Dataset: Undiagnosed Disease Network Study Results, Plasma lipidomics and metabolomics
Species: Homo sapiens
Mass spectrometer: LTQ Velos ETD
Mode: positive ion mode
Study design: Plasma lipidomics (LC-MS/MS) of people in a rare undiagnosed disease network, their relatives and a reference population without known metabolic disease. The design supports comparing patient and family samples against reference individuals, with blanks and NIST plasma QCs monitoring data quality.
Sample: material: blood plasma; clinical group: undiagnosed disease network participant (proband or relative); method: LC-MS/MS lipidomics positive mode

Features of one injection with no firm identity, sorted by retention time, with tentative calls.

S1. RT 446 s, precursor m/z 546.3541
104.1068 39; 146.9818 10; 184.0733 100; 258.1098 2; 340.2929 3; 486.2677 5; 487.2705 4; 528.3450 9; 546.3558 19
Probably LPC 20:3, C28H52NO7P, as [M+H]+.
Peak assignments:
104.1068 C5H14NO+
184.0733 C5H15NO4P+
528.3450 C28H51NO6P+
546.3558 precursor

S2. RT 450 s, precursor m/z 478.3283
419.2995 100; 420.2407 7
The ion is C24H49NO6P+. This scan alone may not settle the call.

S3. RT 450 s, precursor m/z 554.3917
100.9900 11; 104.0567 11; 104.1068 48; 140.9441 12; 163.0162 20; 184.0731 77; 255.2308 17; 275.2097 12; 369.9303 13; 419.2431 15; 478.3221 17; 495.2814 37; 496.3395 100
Ion formula probably C26H57N3O7P+. This scan alone may not settle the call.
Peak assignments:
104.1068 C5H14NO+
163.0162 C5H8O4P+
184.0731 C5H15NO4P+
255.2308 C16H31O2+
496.3395 C24H51NO7P+

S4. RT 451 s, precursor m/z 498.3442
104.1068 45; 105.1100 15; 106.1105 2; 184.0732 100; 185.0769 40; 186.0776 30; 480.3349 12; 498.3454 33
Ion formula probably C24H51NO7P+. What was isolated is the M+2 isotope of that ion.

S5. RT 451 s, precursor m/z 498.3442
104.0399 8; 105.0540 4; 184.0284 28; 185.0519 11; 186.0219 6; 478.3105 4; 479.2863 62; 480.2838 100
Ion formula probably C24H51NO7P+. What was isolated is the M+2 isotope of that ion.

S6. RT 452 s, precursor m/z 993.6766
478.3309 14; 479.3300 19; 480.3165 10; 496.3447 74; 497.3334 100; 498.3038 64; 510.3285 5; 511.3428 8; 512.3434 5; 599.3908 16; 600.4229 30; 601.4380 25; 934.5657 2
Ion formula probably C48H101N2O14P2+. What was isolated is the M+2 isotope of that ion.

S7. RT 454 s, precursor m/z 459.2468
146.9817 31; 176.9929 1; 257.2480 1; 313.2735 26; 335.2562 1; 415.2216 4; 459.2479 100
[M+Na]+ of C21H41O7P; a weak lead is C=COP(=O)(O)OCC(O)COC(=O)CCCCCCCCCCCCCCC or something close to it. Likely class: Glycerophospholipids.
Peak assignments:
146.9817 C2H5NaO4P+
313.2735 C19H37O3+
415.2216 C19H37NaO6P+
459.2479 precursor
Structure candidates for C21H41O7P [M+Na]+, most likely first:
C=COP(=O)(O)OCC(O)COC(=O)CCCCCCCCCCCCCCC 0.25
CCCCCCCCCCCCCCCC(=O)OCC(O)COP1(=O)OCCO1 (in silico) 0.10
other 0.65

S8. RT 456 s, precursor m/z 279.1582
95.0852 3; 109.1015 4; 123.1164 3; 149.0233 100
[M+H]+ of C16H22O4; a weak lead is Dibutyl phthalate, CCCCOC(=O)c1ccccc1C(=O)OCCCC or something close to it. Likely class: Benzene and substituted derivatives.
Peak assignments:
149.0233 C8H5O3+
Structure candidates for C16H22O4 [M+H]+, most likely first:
Dibutyl phthalate, CCCCOC(=O)c1ccccc1C(=O)OCCCC 0.52
Diisobutyl phthalate, CC(C)COC(=O)c1ccccc1C(=O)OCC(C)C 0.07
MEHP, CCCCC(CC)COC(=O)c1ccccc1C(=O)O 0.05
other 0.36

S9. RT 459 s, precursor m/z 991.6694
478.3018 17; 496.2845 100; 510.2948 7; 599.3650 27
The ion is C48H101N2O14P2+. This scan alone may not settle the call.
Peak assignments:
478.3018 C23H44NO9+
496.2845 C33H38NO3+
510.2948 C20H50NO9P2+

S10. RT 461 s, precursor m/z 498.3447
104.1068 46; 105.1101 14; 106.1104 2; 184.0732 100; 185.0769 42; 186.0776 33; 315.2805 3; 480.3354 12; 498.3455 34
Ion formula probably C24H51NO7P+. Likely class: Glycerophospholipids. What was isolated is the M+2 isotope of that ion.

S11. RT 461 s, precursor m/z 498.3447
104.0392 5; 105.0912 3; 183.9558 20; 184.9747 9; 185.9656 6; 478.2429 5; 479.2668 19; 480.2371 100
Ion formula probably C24H51NO7P+. What was isolated is the M+2 isotope of that ion.

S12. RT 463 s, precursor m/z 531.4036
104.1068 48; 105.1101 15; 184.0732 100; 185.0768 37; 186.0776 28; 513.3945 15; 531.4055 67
Neutral losses: H2O to 513.3945. By mass alone: 104.1068 C5H14NO+. No formula scored well. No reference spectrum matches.

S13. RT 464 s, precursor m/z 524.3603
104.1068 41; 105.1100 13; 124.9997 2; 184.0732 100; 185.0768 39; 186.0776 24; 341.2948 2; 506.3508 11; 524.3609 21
The ion is C26H53NO7P+. Likely class: Glycerophospholipids. What was isolated is the M+2 isotope of that ion.

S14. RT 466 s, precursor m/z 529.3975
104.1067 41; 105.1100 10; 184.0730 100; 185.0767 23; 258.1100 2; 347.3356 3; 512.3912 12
By mass alone: 104.1067 C5H14NO+. Ranked ion formulas (unconfirmed): C25H58N2O7P+ (score 0.10, explains 74%). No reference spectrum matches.

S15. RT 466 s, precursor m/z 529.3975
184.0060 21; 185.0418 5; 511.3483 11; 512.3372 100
Ion formula probably C32H53N2O4+. This scan alone may not settle the call. Much of the strong signal is not assigned to this ion.

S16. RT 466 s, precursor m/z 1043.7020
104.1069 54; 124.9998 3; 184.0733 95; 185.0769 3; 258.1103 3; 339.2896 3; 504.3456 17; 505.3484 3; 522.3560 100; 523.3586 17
The ion is C52H105N2O14P2+. Likely class: Glycerophospholipids.
Peak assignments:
104.1069 C5H14NO+
184.0733 C5H15NO4P+

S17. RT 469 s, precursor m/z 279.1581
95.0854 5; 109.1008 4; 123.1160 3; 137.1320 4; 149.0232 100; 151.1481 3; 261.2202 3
[M+H]+ of C16H22O4; a weak lead is Dibutyl phthalate, CCCCOC(=O)c1ccccc1C(=O)OCCCC or something close to it. Likely class: Benzene and substituted derivatives.
Peak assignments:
95.0854 C7H11+
109.1008 C8H13+
149.0232 C8H5O3+
Structure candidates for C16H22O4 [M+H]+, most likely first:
Dibutyl phthalate, CCCCOC(=O)c1ccccc1C(=O)OCCCC 0.51
Diisobutyl phthalate, CC(C)COC(=O)c1ccccc1C(=O)OCC(C)C 0.07
MEHP, CCCCC(CC)COC(=O)c1ccccc1C(=O)O 0.05
other 0.37

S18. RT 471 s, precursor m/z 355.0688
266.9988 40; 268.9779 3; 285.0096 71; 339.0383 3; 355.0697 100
Likely siloxane background ion.

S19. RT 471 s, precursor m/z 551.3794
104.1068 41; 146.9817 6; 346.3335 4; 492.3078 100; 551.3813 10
Neutral losses: C3H9N to 492.3078. By mass alone: 104.1068 C5H14NO+. No formula scored well. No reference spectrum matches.

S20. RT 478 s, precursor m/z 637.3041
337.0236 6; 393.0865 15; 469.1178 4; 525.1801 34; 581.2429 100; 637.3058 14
Ion formula probably C33H51O8P2+. This ion alone may not settle the call.
Peak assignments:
337.0236 C11H15O8P2+
393.0865 C15H23O8P2+
525.1801 C25H35O8P2+
581.2429 C29H43O8P2+
637.3058 precursor

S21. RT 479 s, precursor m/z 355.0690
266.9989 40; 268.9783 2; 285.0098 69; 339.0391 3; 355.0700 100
Likely siloxane background ion.

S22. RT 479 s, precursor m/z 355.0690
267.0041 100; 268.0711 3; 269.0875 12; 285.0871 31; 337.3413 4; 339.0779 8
Likely siloxane background ion. This scan alone may not settle the call.

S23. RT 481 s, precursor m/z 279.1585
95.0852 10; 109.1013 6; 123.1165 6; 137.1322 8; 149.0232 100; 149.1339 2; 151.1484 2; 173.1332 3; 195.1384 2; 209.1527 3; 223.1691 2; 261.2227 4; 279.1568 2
Ion C16H23O4+, likely [M+H]+ of C16H22O4; structure open. Likely class: Benzene and substituted derivatives.
Peak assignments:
95.0852 C7H11+
109.1013 C8H13+
123.1165 C9H15+
137.1322 C10H17+
149.0232 C8H5O3+
279.1568 precursor
Structure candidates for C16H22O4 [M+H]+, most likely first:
Dibutyl phthalate, CCCCOC(=O)c1ccccc1C(=O)OCCCC 0.30
Diisobutyl phthalate, CC(C)COC(=O)c1ccccc1C(=O)OCC(C)C 0.10
MEHP, CCCCC(CC)COC(=O)c1ccccc1C(=O)O 0.04
other 0.56

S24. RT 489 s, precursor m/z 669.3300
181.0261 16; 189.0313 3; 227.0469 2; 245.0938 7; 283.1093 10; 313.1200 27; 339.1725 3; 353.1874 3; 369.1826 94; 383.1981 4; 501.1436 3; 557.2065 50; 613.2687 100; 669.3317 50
Neutral losses: C4H8 to 613.2687. Ranked ion formulas (unconfirmed): C34H55O9P2+ (score 0.23, explains 100%). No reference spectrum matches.

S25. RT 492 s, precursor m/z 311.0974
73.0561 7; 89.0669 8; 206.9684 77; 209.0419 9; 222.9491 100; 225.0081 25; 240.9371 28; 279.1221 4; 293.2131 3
Likely siloxane background ion. This scan alone may not settle the call.
